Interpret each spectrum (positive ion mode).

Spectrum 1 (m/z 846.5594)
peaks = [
    (184.073, 100),
    (663.498, 24),
    (787.492, 14, "C43H73NaO9P+ (C3H9N lost)"),
    (146.980, 14, "C2H5NaO4P+"),
    (665.513, 14),
    (661.481, 13),
    (846.566, 11, "precursor"),
    (785.479, 10),
    (664.504, 10),
    (662.486, 8),
    (788.505, 7),
    (782.561, 7),
    (789.496, 7, "C43H75NaO9P+ (C3H7N lost)"),
    (185.076, 6),
    (844.548, 6),
    (659.512, 5),
    (786.477, 5),
    (666.514, 4)
]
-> Best ion formula, uncertain: C46H82NNaO9P+. The call may need more than this one scan. Observed at 492 s.

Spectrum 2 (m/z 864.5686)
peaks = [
    (681.501, 100),
    (805.503, 74, "C43H75NaO10P+ (C3H9N lost)"),
    (184.073, 71),
    (682.506, 44),
    (806.499, 36),
    (864.574, 29, "precursor"),
    (683.521, 19),
    (735.453, 18, "C39H69NaO9P+"),
    (146.981, 14, "C2H5NaO4P+"),
    (807.519, 12),
    (611.461, 10),
    (264.264, 8, "C16H35NNa+"),
    (796.539, 8),
    (457.329, 7),
    (681.377, 7, "C34H59NaO10P+"),
    (679.496, 7),
    (805.362, 6),
    (613.483, 6),
    (794.535, 6, "C44H77NO9P+ (C2H7NaO lost)"),
    (341.298, 5),
    (736.425, 5),
    (803.477, 5),
    (794.466, 5),
    (612.474, 5),
    (807.440, 5),
    (684.548, 4),
    (663.500, 4),
    (431.311, 4),
    (737.461, 4),
    (185.080, 4, "C9H13O4+")
]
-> Ion C46H84NNaO10P+, likely [M+Na]+ of C46H84NO10P; structure open. Observed at 497 s.

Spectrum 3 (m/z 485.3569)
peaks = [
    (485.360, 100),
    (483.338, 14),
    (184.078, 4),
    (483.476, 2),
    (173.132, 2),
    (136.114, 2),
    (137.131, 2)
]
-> Best ion formula, uncertain: C29H50NaO4+. This ion alone may not settle the call. Observed at 503 s.

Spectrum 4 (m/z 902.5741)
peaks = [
    (599.499, 100, "C39H67O4+"),
    (184.072, 47),
    (600.504, 42),
    (220.039, 15),
    (601.514, 14),
    (188.091, 11, "C8H14NO4+"),
    (717.569, 8, "C44H77O7+"),
    (597.484, 7),
    (286.071, 6, "C15H12NO5+"),
    (601.480, 6, "C38H65O5+"),
    (152.069, 5, "C8H10NO2+"),
    (263.240, 5),
    (268.053, 5),
    (206.101, 4, "C8H16NO5+"),
    (304.081, 4),
    (264.238, 4),
    (185.078, 4),
    (841.541, 4)
]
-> [M+H]+ of C47H84NO13P; a weak lead is CCCCCC=CCC=CCC=CCC=CCCCC(=O)OC(COC(=O)CCCCCCCCCCCCCCC)COP(=O)(O)OCCNCC1(O)OCC(O)C(O)C1O or something close to it. Class: Glycerophospholipids. Observed at 509 s.
Chance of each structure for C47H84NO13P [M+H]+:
0.54 CCCCCC=CCC=CCC=CCC=CCCCC(=O)OC(COC(=O)CCCCCCCCCCCCCCC)COP(=O)(O)OCCNCC1(O)OCC(O)C(O)C1O
0.46 something else

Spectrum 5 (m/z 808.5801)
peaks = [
    (184.073, 100),
    (146.981, 90),
    (625.515, 56),
    (808.584, 43, "precursor"),
    (749.509, 41, "C43H74O8P+ (C3H9N lost)"),
    (603.534, 23, "C39H71O4+"),
    (626.521, 20),
    (750.511, 18),
    (627.526, 13),
    (604.536, 11),
    (185.077, 10),
    (751.523, 10, "C43H76O8P+ (C3H7N lost)"),
    (647.502, 7),
    (605.548, 5, "C39H73O4+"),
    (164.993, 5, "C4H6O5P+")
]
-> Likely the lipid PC 38:5 (C46H82NO8P, [M+H]+). This scan alone may not settle the call. Observed at 513 s.

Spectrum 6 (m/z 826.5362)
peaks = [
    (184.072, 100),
    (643.469, 49),
    (146.981, 32),
    (644.475, 23),
    (826.538, 18, "precursor"),
    (767.461, 18, "C45H68O8P+ (C3H9N lost)"),
    (641.509, 11),
    (768.465, 9),
    (640.500, 7),
    (185.075, 7),
    (621.481, 6),
    (824.581, 6),
    (642.506, 6),
    (639.493, 5),
    (765.503, 5)
]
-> Tentatively the lipid PC 40:9;O (C48H78NO9P, [M+H-H2O]+). This scan alone may not settle the call. Observed at 515 s.

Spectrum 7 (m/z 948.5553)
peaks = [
    (326.059, 100),
    (290.038, 47, "C8H14NNaO7P+"),
    (649.517, 34),
    (948.561, 19),
    (206.020, 17),
    (308.049, 16),
    (645.487, 13),
    (743.466, 11),
    (327.064, 11),
    (646.491, 7),
    (650.525, 6),
    (228.081, 6, "C17H10N+"),
    (623.495, 5),
    (912.537, 5),
    (164.009, 5),
    (744.466, 5)
]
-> [M+Na]+ of C49H84NO13P; a weak lead is CCC=CCC=CCC=CCC=CCC=CCC=CCCC(=O)OC(COC(=O)CCCCCCCCCCCCCCC)COP(=O)(O)OCCNCC1(O)OCC(O)C(O)C1O or something close to it. Observed at 519 s.
Chance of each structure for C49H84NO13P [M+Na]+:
0.46 CCC=CCC=CCC=CCC=CCC=CCC=CCCC(=O)OC(COC(=O)CCCCCCCCCCCCCCC)COP(=O)(O)OCCNCC1(O)OCC(O)C(O)C1O
0.07 CCCCCC=CCC=CCC=CCC=CCCCC(=O)OC(COC(=O)CCCCCCCC=CCC=CCCCCC)COP(=O)(O)OCCNCC1(O)OCC(O)C(O)C1O
0.47 something else

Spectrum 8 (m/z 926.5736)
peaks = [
    (623.501, 100),
    (624.503, 45),
    (625.512, 17),
    (188.092, 13, "C8H14NO4+"),
    (220.035, 11, "C7H11NO5P+"),
    (268.058, 5),
    (326.059, 4),
    (206.101, 4, "C8H16NO5+"),
    (626.518, 4),
    (239.235, 4, "C16H31O+")
]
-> [M+H]+ of C49H84NO13P; a weak lead is CCC=CCC=CCC=CCC=CCC=CCC=CCCC(=O)OC(COC(=O)CCCCCCCCCCCCCCC)COP(=O)(O)OCCNCC1(O)OCC(O)C(O)C1O or something close to it. Observed at 521 s.
Chance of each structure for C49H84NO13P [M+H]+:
0.56 CCC=CCC=CCC=CCC=CCC=CCC=CCCC(=O)OC(COC(=O)CCCCCCCCCCCCCCC)COP(=O)(O)OCCNCC1(O)OCC(O)C(O)C1O
0.44 something else

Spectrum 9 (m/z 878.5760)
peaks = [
    (575.502, 100, "C37H67O4+"),
    (576.504, 36),
    (184.072, 20),
    (220.036, 10, "C7H11NO5P+"),
    (577.510, 8),
    (188.088, 8),
    (146.981, 8),
    (286.069, 6),
    (693.493, 5, "C40H69O9+"),
    (268.060, 5, "C15H10NO4+"),
    (808.571, 5),
    (239.242, 5),
    (808.502, 5, "C44H75NO10P+ (CH10O3 lost)"),
    (577.472, 4, "C36H66O3P+"),
    (694.482, 4, "C39H68NO9+")
]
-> [M+H]+ of C45H84NO13P; a weak lead is CCCCCC=CCC=CCCCCCCCC(=O)OC(COC(=O)CCCCCCCCCCCCCCC)COP(=O)(O)OCCNCC1(O)OCC(O)C(O)C1O or something close to it. Class: Glycerophospholipids. Observed at 528 s.
Chance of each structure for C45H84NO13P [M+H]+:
0.57 CCCCCC=CCC=CCCCCCCCC(=O)OC(COC(=O)CCCCCCCCCCCCCCC)COP(=O)(O)OCCNCC1(O)OCC(O)C(O)C1O
0.43 something else

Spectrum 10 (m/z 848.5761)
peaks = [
    (184.072, 100),
    (665.507, 70),
    (789.505, 52, "C45H74O9P+ (C3H9N lost)"),
    (146.981, 32),
    (666.513, 30),
    (848.584, 28, "precursor"),
    (790.516, 23),
    (667.515, 15),
    (782.560, 15),
    (663.486, 10),
    (791.516, 10, "C45H76O9P+ (C3H7N lost)"),
    (782.510, 9, "C46H73NO7P+ (C2H10O2 lost)"),
    (787.498, 7),
    (723.488, 7, "C41H72O8P+"),
    (793.485, 7),
    (669.485, 6),
    (185.080, 6, "C9H13O4+"),
    (505.236, 6, "C27H38O7P+"),
    (599.493, 6),
    (665.355, 6),
    (783.569, 5),
    (647.495, 5),
    (788.485, 5)
]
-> Tentatively the lipid PC 40:7;O (C48H82NO9P, [M+H]+). This scan alone may not settle the call. Observed at 528 s.

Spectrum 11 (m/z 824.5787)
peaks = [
    (184.073, 100),
    (641.512, 78),
    (765.503, 42, "C41H75NaO9P+ (C3H9N lost)"),
    (642.516, 32),
    (824.579, 30, "precursor"),
    (146.982, 29),
    (643.475, 20),
    (766.505, 19),
    (767.472, 12),
    (644.475, 8),
    (639.497, 7),
    (621.484, 4)
]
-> Best ion formula, uncertain: C44H84NNaO9P+. Observed at 529 s.

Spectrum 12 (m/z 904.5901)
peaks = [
    (601.518, 100, "C39H69O4+"),
    (599.503, 72, "C39H67O4+"),
    (602.522, 39),
    (600.509, 29),
    (313.273, 24, "C19H37O3+"),
    (220.038, 21),
    (188.092, 20, "C8H14NO4+"),
    (603.526, 10),
    (304.082, 9, "C15H14NO6+"),
    (326.059, 8),
    (268.052, 6),
    (286.068, 5),
    (184.075, 5),
    (263.240, 4),
    (206.099, 4),
    (314.272, 4)
]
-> Ion C47H87NO13P+, likely [M+H]+ of C47H86NO13P; structure open. This scan alone may not settle the call. Observed at 531 s.

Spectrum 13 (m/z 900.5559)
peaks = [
    (326.058, 100),
    (599.504, 96, "C39H67O4+"),
    (601.515, 70),
    (290.039, 41),
    (600.501, 39),
    (313.272, 36, "C19H37O3+"),
    (206.019, 24),
    (900.565, 17),
    (308.050, 16),
    (188.089, 15, "C6H15NNaO4+"),
    (602.521, 14),
    (184.072, 14),
    (220.036, 12),
    (327.060, 11),
    (268.059, 9),
    (695.451, 8),
    (286.064, 7),
    (597.486, 7),
    (575.491, 7),
    (239.236, 7, "C16H31O+"),
    (304.081, 7, "C15H14NO6+"),
    (575.454, 7),
    (265.251, 6),
    (228.092, 6),
    (206.093, 5),
    (598.485, 5),
    (314.274, 5),
    (263.238, 5, "C18H31O+"),
    (242.026, 5, "C7H9NNaO7+"),
    (164.006, 4, "C2H8NNaO4P+"),
    (696.450, 4),
    (203.176, 4)
]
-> Composition C45H84NNaO13P+; not identified further. Observed at 535 s.

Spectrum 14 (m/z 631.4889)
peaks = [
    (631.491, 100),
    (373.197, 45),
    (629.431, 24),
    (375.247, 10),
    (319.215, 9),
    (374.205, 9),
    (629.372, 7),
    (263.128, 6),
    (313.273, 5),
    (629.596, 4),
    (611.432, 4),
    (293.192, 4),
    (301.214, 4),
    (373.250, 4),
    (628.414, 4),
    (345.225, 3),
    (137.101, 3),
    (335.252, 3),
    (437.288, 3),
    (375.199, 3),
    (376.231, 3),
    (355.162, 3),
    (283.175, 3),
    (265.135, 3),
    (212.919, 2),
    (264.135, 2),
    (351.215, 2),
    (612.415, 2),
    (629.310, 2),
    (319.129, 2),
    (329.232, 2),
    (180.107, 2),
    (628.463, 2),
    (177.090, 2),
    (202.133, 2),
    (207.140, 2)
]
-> Composition C37H68NaO6+; not identified further. This scan alone may not settle the call. Observed at 540 s.

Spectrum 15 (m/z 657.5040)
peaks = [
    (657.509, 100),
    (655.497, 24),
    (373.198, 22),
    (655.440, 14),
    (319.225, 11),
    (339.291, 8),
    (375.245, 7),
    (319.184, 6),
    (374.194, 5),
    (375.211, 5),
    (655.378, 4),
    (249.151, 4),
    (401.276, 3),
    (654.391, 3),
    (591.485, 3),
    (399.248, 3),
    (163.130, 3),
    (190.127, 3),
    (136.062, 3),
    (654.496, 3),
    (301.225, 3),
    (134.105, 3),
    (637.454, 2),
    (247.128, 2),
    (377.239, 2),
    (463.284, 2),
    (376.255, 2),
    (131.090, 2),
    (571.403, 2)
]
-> Best ion formula, uncertain: C39H70NaO6+. This scan alone may not settle the call. Observed at 541 s.

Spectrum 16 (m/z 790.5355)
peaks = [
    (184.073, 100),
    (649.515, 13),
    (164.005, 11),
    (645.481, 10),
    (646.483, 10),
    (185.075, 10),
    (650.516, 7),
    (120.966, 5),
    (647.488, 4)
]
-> Best ion formula, uncertain: C45H77NO8P+. Class: Glycerophospholipids. Observed at 544 s.

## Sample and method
Source given for the study: animalia
Mass spectrometer: maXis
Preparation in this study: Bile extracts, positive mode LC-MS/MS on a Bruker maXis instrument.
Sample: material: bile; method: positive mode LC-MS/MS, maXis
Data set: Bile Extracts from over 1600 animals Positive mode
